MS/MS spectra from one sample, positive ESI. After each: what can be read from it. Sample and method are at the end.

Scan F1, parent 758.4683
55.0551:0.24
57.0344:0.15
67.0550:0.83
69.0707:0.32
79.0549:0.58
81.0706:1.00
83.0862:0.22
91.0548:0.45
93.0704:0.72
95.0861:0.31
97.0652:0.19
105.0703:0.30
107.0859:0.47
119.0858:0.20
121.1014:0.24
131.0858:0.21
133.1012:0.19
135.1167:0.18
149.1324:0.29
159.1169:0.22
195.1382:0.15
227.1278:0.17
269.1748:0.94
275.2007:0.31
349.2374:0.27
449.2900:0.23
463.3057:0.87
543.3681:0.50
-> Ion formula probably C39H68NO13+. Estimated probability 0.59. Energy setting: 27.5.

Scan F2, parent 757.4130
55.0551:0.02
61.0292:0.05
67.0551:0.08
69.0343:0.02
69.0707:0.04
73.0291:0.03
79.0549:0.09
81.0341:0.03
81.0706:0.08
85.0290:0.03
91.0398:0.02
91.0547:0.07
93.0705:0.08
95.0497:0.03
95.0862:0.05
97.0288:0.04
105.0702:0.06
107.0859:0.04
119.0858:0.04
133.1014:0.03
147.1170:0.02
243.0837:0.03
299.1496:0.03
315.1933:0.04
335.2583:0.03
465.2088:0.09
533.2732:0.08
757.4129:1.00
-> By mass alone: 133.1014 C10H13+, 119.0858 C9H11+, 107.0859 C8H11+, 105.0702 C8H9+, 97.0288 C5H5O2+, 95.0497 C6H7O+, 93.0705 C7H9+, 91.0547 C7H7+. Often a marker: 91.0547 (benzyl or tropylium); isomers are possible. Energy setting: 27.5.

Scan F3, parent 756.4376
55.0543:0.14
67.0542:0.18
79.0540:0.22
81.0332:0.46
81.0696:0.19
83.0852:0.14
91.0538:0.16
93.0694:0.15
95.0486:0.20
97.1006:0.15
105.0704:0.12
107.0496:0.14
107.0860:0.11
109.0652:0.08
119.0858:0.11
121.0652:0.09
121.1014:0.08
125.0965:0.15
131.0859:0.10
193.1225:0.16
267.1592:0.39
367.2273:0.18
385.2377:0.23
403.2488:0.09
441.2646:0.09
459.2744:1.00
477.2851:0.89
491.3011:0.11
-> By mass alone: 125.0965 C8H13O+, 93.0694 C7H9+, 91.0538 C7H7+, 83.0852 C6H11+, 81.0696 C6H9+, 81.0332 C5H5O+, 79.0540 C6H7+, 67.0542 C5H7+. Often a marker: 91.0538 (benzyl or tropylium); isomers are possible. Energy setting: 27.5.

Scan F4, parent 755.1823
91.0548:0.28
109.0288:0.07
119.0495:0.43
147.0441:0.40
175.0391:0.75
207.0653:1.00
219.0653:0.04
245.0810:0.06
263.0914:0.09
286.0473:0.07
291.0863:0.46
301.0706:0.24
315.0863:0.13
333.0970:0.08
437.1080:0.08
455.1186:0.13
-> Ion formula probably C36H35O18+. This spectrum alone may not be enough to confirm it. Estimated probability 0.57. Energy setting: 27.5.

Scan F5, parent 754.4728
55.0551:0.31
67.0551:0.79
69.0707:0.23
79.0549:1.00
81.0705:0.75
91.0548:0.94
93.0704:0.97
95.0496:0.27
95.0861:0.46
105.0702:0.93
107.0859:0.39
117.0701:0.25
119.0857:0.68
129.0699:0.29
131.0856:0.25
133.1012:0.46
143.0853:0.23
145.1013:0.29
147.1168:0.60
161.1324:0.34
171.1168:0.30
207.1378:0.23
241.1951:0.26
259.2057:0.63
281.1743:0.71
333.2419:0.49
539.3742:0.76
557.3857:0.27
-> By mass alone: 147.1168 C11H15+, 133.1012 C10H13+, 119.0857 C9H11+, 107.0859 C8H11+, 105.0702 C8H9+, 95.0861 C7H11+, 93.0704 C7H9+, 91.0548 C7H7+. Often a marker: 91.0548 (benzyl or tropylium); isomers are possible. Energy setting: 27.5.

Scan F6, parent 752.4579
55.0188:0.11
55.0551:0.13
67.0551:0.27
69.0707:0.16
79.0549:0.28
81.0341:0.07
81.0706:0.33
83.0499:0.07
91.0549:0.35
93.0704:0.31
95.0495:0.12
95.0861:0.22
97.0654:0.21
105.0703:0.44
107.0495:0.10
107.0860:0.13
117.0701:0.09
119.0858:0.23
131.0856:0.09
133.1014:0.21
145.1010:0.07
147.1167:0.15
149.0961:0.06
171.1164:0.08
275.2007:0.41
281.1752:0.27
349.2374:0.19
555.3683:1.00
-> Ion formula probably C40H66NO12+. Estimated probability 0.58. Energy setting: 27.5.

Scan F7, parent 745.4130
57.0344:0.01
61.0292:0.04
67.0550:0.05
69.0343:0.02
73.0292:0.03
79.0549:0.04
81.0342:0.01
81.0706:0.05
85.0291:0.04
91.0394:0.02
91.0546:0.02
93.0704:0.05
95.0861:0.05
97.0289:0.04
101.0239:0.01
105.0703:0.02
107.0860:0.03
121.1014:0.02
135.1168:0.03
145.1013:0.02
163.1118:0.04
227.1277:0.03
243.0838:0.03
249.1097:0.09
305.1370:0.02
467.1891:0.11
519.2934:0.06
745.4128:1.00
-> Fragment formulas: 519.2934 C27H44NaO8+, 467.1891 C21H32NaO10+, 249.1097 C12H18NaO4+, 93.0704 C7H9+, 81.0706 C6H9+, 67.0550 C5H7+. Ion C39H62NaO12+, likely [M+Na]+ of C39H62O12; structure open. Estimated probability 0.78. Energy setting: 27.5.

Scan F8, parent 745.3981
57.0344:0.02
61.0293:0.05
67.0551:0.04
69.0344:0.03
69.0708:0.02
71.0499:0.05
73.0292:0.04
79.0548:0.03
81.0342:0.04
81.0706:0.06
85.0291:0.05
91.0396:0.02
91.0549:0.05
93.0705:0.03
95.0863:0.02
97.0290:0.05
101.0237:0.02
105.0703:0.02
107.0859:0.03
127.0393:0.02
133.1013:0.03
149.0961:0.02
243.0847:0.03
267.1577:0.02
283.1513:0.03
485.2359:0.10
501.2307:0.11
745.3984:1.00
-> By mass alone: 149.0961 C10H13O+, 133.1013 C10H13+, 127.0393 C6H7O3+, 107.0859 C8H11+, 105.0703 C8H9+, 101.0237 C4H5O3+, 79.0548 C6H7+. Energy setting: 27.5.

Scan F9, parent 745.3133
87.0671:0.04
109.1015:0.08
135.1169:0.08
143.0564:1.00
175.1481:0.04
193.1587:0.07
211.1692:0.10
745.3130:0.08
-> Candidate ion formulas, none certain: C32H49N4O16+, score 0.10. By mass alone: 135.1169 C10H15+, 109.1015 C8H13+. Energy setting: 27.5.

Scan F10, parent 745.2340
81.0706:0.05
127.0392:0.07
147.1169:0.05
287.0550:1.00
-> Ion formula probably C36H41O17+. Estimated probability 0.59. Energy setting: 27.5.

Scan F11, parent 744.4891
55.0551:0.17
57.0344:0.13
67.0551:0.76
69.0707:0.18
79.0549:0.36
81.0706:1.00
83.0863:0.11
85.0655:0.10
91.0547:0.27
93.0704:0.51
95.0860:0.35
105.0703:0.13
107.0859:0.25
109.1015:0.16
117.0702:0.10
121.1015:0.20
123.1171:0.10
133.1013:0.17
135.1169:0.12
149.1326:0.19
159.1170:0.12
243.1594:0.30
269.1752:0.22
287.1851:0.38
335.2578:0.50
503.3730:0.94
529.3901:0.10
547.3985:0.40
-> By mass alone: 149.1326 C11H17+, 133.1013 C10H13+, 121.1015 C9H13+, 109.1015 C8H13+, 107.0859 C8H11+, 95.0860 C7H11+, 93.0704 C7H9+, 91.0547 C7H7+. Often a marker: 91.0547 (benzyl or tropylium); isomers are possible. Energy setting: 27.5.

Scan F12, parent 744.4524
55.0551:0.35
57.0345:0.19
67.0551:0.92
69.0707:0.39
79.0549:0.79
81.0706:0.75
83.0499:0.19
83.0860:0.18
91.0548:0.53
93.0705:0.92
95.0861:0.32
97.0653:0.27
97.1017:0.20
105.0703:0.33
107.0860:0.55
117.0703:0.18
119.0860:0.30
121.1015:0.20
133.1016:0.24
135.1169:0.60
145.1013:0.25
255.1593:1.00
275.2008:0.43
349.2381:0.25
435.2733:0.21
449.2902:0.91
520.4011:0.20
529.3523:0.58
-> Assigned ions: 255.1593 C14H23O4+, 93.0705 C7H9+, 67.0551 C5H7+. Ion formula probably C38H66NO13+. Estimated probability 0.56. Energy setting: 27.5.

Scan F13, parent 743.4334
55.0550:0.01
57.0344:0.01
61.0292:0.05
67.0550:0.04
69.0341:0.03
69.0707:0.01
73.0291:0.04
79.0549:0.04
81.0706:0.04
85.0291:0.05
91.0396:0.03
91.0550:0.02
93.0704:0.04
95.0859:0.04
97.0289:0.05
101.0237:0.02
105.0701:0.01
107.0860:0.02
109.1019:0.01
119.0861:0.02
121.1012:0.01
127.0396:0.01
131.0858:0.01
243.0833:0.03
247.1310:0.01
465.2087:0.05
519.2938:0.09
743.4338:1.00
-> By mass alone: 119.0861 C9H11+, 107.0860 C8H11+, 105.0701 C8H9+, 101.0237 C4H5O3+, 97.0289 C5H5O2+, 95.0859 C7H11+, 93.0704 C7H9+, 91.0396 C3H7O3+. Energy setting: 27.5.

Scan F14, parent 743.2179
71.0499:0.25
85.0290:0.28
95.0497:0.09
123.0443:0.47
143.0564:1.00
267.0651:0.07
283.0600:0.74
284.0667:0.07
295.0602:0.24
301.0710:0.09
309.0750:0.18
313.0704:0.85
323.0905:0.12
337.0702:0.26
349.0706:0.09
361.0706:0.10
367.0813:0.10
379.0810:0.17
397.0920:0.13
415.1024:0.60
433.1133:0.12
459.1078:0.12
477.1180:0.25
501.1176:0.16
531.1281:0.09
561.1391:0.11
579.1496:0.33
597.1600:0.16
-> Ion C36H39O17+, likely [M+H]+ of C36H38O17; structure open. Class: Flavonoids. Estimated probability 1.00. Energy setting: 27.5.

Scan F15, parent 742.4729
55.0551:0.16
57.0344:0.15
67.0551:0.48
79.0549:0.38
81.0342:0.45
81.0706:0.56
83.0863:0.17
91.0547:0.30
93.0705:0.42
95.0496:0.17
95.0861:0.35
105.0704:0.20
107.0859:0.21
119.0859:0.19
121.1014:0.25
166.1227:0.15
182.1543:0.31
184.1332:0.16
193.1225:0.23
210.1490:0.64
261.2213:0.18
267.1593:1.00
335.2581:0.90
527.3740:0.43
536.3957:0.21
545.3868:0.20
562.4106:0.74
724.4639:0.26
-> Fragment formulas: 562.4106 C33H56NO6+, 335.2581 C21H35O3+, 267.1593 C15H23O4+. Ion formula probably C39H68NO12+. Estimated probability 0.76. Energy setting: 27.5.

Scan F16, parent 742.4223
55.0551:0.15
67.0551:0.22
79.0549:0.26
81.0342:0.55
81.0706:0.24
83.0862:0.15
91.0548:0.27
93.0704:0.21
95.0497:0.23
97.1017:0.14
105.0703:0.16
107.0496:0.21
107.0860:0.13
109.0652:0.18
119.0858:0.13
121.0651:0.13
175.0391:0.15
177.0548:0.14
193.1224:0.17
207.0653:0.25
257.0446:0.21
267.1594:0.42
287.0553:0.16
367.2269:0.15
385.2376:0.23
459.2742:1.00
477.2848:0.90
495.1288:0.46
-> By mass alone: 109.0652 C7H9O+, 107.0860 C8H11+, 107.0496 C7H7O+, 105.0703 C8H9+, 97.1017 C7H13+, 95.0497 C6H7O+, 93.0704 C7H9+, 91.0548 C7H7+. Often a marker: 91.0548 (benzyl or tropylium); isomers are possible. Energy setting: 27.5.

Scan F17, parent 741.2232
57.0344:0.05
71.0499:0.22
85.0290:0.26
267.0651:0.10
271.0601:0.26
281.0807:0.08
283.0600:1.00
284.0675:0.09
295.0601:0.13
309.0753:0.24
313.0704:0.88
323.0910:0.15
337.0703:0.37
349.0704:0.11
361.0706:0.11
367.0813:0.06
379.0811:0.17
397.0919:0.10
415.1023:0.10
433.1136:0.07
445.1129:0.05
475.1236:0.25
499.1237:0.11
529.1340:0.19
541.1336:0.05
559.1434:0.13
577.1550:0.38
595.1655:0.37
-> Peaks explained: 313.0704 C17H13O6+, 283.0600 C16H11O5+. [M+H]+ of C33H40O19; a weak lead is 7-O-[alpha-rhamnosyl-(1->2)-glucosyl]isovitexin, CC1OC(OC2C(Oc3cc4oc(-c5ccc(O)cc5)cc(=O)c4c(O)c3C3OC(CO)C(O)C(O)C3O)OC(CO)C(O)C2O)C(O)C(O)C1O or something close to it. Class: Flavonoids. Estimated probability 0.52. Energy setting: 27.5.
Chance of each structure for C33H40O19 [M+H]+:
0.20 7-O-[alpha-rhamnosyl-(1->2)-glucosyl]isovitexin, CC1OC(OC2C(Oc3cc4oc(-c5ccc(O)cc5)cc(=O)c4c(O)c3C3OC(CO)C(O)C(O)C3O)OC(CO)C(O)C2O)C(O)C(O)C1O
0.04 CC1OC(OCC2OC(Oc3cc4oc(-c5ccc(O)cc5)cc(=O)c4c(O)c3C3OC(CO)C(O)C(O)C3O)C(O)C(O)C2O)C(O)C(O)C1O
0.76 none of these

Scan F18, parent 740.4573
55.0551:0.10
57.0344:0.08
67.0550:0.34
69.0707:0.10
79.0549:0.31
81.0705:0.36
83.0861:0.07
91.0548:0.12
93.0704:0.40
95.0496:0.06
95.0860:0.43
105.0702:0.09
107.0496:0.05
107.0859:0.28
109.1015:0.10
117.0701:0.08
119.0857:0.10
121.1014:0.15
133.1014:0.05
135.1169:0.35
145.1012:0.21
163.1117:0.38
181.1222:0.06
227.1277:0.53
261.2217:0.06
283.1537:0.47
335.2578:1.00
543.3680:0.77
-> Assigned ions: 543.3680 C33H51O6+, 335.2578 C21H35O3+, 227.1277 C12H19O4+. Ion formula probably C39H66NO12+. Estimated probability 0.64. Energy setting: 27.5.

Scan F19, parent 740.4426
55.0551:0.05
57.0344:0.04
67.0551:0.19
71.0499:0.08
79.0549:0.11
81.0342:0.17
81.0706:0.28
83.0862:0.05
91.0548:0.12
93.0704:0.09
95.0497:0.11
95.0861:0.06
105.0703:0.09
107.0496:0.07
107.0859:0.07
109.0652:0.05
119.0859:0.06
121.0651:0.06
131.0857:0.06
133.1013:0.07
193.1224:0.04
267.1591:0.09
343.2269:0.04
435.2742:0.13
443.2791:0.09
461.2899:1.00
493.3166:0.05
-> By mass alone: 133.1013 C10H13+, 121.0651 C8H9O+, 107.0859 C8H11+, 107.0496 C7H7O+, 105.0703 C8H9+, 95.0497 C6H7O+, 93.0704 C7H9+, 91.0548 C7H7+. Energy setting: 27.5.

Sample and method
Study organism: Wisteria sinensis
Instrument: Q Exactive
Data set: Reference metabolome of Wisteria sinensis, several tissues, redundant spectra removed
